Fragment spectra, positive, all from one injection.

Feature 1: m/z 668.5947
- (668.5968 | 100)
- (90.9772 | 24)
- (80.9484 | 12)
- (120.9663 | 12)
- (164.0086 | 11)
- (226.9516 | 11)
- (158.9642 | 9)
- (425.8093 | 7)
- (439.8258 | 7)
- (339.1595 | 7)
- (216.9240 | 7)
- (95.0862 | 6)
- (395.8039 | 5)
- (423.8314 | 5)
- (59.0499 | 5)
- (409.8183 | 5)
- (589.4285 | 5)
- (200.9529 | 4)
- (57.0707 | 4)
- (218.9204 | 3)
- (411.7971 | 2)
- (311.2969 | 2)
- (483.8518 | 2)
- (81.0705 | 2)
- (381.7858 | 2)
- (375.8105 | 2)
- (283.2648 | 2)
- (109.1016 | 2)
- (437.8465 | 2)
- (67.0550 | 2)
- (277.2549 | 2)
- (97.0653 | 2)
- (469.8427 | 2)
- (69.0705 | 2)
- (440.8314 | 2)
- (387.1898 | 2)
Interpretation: Likely inorganic or metal-containing ion. A better scan would help confirm this. RT 72.1 min.

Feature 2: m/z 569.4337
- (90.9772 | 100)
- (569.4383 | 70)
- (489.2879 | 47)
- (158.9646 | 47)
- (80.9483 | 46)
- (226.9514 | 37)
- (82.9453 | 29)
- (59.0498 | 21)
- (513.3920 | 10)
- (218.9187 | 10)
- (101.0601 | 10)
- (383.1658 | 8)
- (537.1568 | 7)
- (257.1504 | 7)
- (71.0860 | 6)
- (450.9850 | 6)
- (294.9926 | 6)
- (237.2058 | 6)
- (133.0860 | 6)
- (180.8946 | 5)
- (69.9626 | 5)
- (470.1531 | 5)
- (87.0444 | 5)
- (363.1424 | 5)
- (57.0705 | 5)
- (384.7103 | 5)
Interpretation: Small ions: 133.0860 C6H13O3+, 101.0601 C5H9O2+, 71.0860 C5H11+, 59.0498 C3H7O+. RT 72.2 min.

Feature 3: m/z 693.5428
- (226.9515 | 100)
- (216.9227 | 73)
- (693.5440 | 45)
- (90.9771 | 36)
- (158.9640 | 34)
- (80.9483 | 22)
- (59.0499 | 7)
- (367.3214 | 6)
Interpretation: Likely inorganic or metal-containing ion. RT 72.2 min.

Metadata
Sample origin: Bathymodiolus gladius
MS platform: Q Exactive
Study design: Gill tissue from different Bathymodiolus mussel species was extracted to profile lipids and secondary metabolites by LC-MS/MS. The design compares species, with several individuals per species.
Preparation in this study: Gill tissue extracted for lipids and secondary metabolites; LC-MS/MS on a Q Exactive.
Material: gill tissue
Project: Bathymodiolus comp
